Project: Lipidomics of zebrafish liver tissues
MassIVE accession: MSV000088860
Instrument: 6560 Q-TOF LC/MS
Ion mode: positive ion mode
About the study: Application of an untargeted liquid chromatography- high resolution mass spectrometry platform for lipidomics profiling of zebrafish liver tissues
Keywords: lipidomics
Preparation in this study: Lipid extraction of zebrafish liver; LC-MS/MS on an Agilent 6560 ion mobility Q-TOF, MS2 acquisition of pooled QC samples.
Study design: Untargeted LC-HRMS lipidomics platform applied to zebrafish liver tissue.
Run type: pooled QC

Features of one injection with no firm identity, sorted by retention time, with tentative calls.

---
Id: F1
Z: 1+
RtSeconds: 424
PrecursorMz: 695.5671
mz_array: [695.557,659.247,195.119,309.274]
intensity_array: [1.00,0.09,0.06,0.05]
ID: Ion formula probably C43H76NaO5+. This ion alone may not settle the call.

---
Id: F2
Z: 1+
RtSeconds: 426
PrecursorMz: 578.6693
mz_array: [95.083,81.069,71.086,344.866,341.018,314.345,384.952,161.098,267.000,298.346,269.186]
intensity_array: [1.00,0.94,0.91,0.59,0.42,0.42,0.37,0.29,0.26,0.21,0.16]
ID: By mass alone: 81.069 C6H9+, 71.086 C5H11+.

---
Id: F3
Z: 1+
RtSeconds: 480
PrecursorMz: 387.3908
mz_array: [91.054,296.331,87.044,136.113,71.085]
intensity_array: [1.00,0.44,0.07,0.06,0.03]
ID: By mass alone: 91.054 C7H7+, 87.044 C4H7O2+. Commonly read as 91.054 (benzyl or tropylium), though other structures fit.

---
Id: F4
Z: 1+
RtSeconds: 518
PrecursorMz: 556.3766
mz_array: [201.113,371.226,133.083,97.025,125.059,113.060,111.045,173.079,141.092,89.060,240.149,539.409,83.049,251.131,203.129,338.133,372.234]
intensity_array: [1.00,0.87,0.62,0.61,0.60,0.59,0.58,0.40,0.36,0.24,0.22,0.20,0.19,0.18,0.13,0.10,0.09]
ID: By mass alone: 141.092 C8H13O2+, 89.060 C4H9O2+. Commonly read as 89.060 (polyethylene glycol unit), though other structures fit.

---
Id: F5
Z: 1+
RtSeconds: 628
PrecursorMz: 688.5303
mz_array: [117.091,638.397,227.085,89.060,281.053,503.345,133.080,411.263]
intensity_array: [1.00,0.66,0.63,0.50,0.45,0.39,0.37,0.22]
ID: Ion formula probably C34H74NO12+. This scan alone may not settle the call.

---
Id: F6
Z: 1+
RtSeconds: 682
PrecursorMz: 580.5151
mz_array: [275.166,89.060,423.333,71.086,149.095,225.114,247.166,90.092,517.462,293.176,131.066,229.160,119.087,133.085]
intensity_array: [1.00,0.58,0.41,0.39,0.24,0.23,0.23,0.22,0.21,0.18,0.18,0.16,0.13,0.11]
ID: By mass alone: 90.092 C4H12NO+, 89.060 C4H9O2+, 71.086 C5H11+. Commonly read as 89.060 (polyethylene glycol unit), though other structures fit.

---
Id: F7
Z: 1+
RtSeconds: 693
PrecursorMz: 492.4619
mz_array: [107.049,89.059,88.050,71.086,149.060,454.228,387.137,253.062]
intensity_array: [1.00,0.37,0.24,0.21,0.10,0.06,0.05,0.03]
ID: By mass alone: 89.059 C4H9O2+, 71.086 C5H11+. Commonly read as 89.059 (polyethylene glycol unit), though other structures fit.

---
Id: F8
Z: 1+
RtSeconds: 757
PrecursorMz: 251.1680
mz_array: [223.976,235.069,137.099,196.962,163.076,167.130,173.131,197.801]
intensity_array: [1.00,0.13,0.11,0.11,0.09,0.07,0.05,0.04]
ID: Ion formula probably C15H23O3+. May be an in-source fragment. Much of the strong signal is not assigned to this ion.

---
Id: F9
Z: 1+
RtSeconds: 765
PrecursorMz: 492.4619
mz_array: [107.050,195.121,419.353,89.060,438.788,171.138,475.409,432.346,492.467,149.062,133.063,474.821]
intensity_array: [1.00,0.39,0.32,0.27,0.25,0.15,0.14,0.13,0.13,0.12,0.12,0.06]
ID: By mass alone: 107.050 C7H7O+, 89.060 C4H9O2+. Commonly read as 89.060 (polyethylene glycol unit), though other structures fit.

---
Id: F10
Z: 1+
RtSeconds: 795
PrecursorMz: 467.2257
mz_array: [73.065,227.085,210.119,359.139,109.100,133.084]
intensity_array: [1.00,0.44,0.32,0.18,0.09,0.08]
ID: Unknown.

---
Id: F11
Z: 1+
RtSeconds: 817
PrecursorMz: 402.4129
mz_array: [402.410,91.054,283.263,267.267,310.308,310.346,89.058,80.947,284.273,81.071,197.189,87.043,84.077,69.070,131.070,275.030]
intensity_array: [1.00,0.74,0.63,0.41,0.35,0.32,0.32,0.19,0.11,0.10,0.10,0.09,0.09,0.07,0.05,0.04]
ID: Ion formula C28H52N+; adduct and structure open.
